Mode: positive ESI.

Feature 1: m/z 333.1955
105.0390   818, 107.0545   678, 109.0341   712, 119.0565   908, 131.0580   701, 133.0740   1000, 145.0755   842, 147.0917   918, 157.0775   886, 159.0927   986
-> Unassigned. RT = 4.1 min

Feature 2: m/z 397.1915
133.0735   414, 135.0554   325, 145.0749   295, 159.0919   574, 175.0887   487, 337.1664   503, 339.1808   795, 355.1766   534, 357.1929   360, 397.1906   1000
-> No confident match or formula. RT = 4.2 min

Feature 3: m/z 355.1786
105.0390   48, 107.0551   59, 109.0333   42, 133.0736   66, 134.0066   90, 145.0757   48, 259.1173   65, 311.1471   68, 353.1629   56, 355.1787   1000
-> Not annotated. RT = 4.2 min

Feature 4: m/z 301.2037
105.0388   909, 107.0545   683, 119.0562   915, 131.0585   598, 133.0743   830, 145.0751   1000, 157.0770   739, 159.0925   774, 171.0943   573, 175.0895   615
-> No confident match or formula. RT = 4.1 min

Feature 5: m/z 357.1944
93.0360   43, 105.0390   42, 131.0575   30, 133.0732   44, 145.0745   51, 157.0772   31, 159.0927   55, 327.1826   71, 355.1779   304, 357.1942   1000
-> Neutral losses: CH2O to 327.1826. Ranked ion formulas (unconfirmed): C17H30N2O4P+ 0.49. RT = 4.1 min

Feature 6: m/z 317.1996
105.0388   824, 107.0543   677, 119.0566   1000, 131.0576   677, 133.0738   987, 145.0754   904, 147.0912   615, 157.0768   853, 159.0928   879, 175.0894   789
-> No annotation. RT = 4.2 min

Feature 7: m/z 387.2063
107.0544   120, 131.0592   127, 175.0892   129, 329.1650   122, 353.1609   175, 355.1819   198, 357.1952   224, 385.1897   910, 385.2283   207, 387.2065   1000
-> Neutral losses: CH2O to 357.1952. RT = 4.2 min

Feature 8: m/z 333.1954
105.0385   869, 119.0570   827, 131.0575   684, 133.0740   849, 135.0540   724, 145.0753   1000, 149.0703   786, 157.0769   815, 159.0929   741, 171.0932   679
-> Unknown. RT = 4.2 min

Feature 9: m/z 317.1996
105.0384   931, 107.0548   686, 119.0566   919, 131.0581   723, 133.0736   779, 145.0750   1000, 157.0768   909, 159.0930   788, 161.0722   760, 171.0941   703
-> Unassigned. RT = 4.2 min

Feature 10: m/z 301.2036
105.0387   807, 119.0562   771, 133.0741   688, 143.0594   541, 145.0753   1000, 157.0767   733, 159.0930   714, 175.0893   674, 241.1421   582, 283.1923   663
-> Neutral losses: H2O to 283.1923. RT = 4.1 min

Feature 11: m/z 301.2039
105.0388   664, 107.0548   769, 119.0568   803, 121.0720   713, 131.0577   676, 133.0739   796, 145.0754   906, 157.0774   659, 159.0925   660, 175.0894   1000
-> No annotation. RT = 4.2 min

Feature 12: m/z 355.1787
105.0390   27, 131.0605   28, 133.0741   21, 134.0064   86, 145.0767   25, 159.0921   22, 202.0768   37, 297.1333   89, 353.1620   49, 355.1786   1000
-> No confident match or formula. RT = 4.1 min

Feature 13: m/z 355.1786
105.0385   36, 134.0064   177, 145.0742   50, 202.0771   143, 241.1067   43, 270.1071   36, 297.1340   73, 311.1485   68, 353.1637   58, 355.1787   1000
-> No annotation. RT = 4.1 min

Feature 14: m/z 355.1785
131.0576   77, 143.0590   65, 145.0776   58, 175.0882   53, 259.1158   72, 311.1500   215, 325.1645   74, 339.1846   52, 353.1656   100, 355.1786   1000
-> Not annotated. RT = 4.2 min

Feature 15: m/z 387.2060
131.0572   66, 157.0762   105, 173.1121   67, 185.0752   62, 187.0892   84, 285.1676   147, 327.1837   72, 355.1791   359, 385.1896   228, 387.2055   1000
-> Neutral losses: CH4O to 355.1791, C2H4O2 to 327.1837. RT = 4.1 min

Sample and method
Organism or sample type: Sarcophyton glaucum
Acquired on: maXis
Latitude and longitude as deposited: 7.54 N, 134.47 E
Genotype: clade D
Material: soft coral tissue, dried
Method: C18 reverse phase, ESI positive, maXis
Extract: dichloromethane-methanol (1:1)
Study: Sarcophyton coral samples from Palau
